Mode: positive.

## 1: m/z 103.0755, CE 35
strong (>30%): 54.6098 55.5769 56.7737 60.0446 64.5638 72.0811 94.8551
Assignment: Ion formula probably C5H11O2+. Possibly formed in the source. Some main peaks are unassigned, so the spectrum may be mixed. It comes off at 6.6 min.

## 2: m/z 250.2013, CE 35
strong (>30%): 57.0339 [C3H5O+] 59.0495 [C3H7O+]
medium (5-30%): 55.0361 73.8974 74.9579 81.0702 [C6H9+] 92.0151 99.0810 [C6H11O+] 115.0759 [C6H11O2+] 123.8753 137.0456 137.8361 149.9717 149.9965 150.0044 150.0126 157.1227 [C9H17O2+ (loss of C3H11NO2)] 166.9896
Assignment: C12H28NO4+; most likely C12H24O4 as [M+NH4]+. No structure assigned. This scan alone may not settle the call. It comes off at 6.6 min.
Candidates for C12H24O4 [M+NH4]+, with the chance of each: C=CCOCC(C)OCC(C)OCC(C)O (0.31); 2-[2-(2-prop-2-enoxypropoxy)propoxy]propan-1-ol, C=CCOC(C)COC(C)COC(C)CO (0.07); other (0.62)

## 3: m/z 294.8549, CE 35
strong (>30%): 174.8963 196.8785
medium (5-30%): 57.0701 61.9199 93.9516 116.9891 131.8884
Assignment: Likely inorganic or metal-containing ion. This scan alone may not settle the call. It comes off at 6.6 min.

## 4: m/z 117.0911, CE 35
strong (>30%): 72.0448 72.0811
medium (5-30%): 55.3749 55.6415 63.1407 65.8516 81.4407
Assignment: Ion formula probably C6H13O2+. Possibly formed in the source. Some main peaks are unassigned, so the spectrum may be mixed. It comes off at 6.7 min.

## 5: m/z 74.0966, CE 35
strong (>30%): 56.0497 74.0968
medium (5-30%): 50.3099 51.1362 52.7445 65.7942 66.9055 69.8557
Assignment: Ion formula C4H12N+; adduct and structure open. This scan alone may not settle the call. It comes off at 6.7 min.

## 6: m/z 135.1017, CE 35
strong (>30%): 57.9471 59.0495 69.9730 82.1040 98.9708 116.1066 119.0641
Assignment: C6H15O3+; most likely C6H14O3 as [M+H]+. No structure assigned. Some main peaks are unassigned, so the spectrum may be mixed. It comes off at 6.7 min.

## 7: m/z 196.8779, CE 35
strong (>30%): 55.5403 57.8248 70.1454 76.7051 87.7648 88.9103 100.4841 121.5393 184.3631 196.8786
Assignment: Likely inorganic or metal-containing ion. This scan alone may not settle the call. It comes off at 6.7 min.

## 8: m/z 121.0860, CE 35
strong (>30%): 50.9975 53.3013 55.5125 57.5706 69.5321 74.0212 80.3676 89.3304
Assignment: Ion formula probably C5H13O3+. This scan alone may not settle the call. Some main peaks are unassigned, so the spectrum may be mixed. It comes off at 6.7 min.

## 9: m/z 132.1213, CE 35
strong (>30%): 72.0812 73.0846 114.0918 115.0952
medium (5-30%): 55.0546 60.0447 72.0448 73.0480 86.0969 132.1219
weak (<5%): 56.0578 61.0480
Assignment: N-acetylputrescine, CC(=O)NCCCCN; C6H14N2O, [M+H]+. No standard was run. The selected precursor is its M+1 isotope peak. It comes off at 6.7 min.

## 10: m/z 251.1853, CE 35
strong (>30%): 59.0495 [C3H7O+]
medium (5-30%): 57.0339 [C3H5O+] 104.9535 117.0917 [C6H13O2+] 142.0315
weak (<5%): 52.9908 66.9459 77.9811 189.8870
Assignment: [M+H]+ of C12H26O5; a weak lead is Tetrapropylene glycol, CC(O)COC(C)COC(C)COC(C)CO or something close to it. It comes off at 6.7 min.
Candidates for C12H26O5 [M+H]+, with the chance of each: Tetrapropylene glycol, CC(O)COC(C)COC(C)COC(C)CO (0.38); CC(O)COCC(C)OC(C)COCC(C)O (0.07); 1-[2-[2-(2-hydroxypropoxy)propoxy]propoxy]propan-2-ol, CC(O)COCC(C)OCC(C)OCC(C)O (0.06); 3-[3-[3-(3-hydroxypropoxy)propoxy]propoxy]propan-1-ol, OCCCOCCCOCCCOCCCO (0.04); other (0.45)

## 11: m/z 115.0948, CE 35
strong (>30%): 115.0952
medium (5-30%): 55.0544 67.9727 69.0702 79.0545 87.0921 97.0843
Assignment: Ion formula C6H12NO+; adduct and structure open. The selected precursor is its M+1 isotope peak. It comes off at 6.7 min.

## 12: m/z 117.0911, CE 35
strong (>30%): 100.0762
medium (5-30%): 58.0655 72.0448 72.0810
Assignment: Ion formula probably C6H13O2+. Possibly formed in the source. Some main peaks are unassigned, so the spectrum may be mixed. The spectrum may be mixed. It comes off at 6.8 min.

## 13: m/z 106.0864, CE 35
strong (>30%): 70.0655 [C4H8N+ (loss of 2 H2O)] 88.0761 [C4H10NO+ (loss of H2O)] 106.0867 [precursor]
weak (<5%): 56.1255 61.4502 61.6637 65.2551 76.7023 90.5107 98.4361
Assignment: Likely Diethanolamine, OCCNCCO (C4H11NO2, [M+H]+). Class: Organonitrogen compounds. It comes off at 6.8 min.
Candidates for C4H11NO2 [M+H]+, with the chance of each: Diethanolamine, OCCNCCO (0.87); other (0.13)

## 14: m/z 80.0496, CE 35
strong (>30%): 80.0499 [precursor]
medium (5-30%): 53.0389 [C4H5+ (loss of HCN)]
weak (<5%): 50.5201 52.2276 54.5838 58.3313 78.4429
Assignment: Ion formula C5H6N+; adduct and structure open. This scan alone may not settle the call. It comes off at 6.8 min.

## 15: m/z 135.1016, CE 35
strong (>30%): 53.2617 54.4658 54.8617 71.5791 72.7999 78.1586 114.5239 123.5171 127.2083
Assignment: Ion formula C6H15O3+; adduct and structure open. This scan alone may not settle the call. Some main peaks are unassigned, so the spectrum may be mixed. It comes off at 6.8 min.

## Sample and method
Source: Vibrio cholerae
Instrument: Thermo Fusion Orbitrap
Method: hilic pos
Material: bacterial cells
Strain: N16961 background
This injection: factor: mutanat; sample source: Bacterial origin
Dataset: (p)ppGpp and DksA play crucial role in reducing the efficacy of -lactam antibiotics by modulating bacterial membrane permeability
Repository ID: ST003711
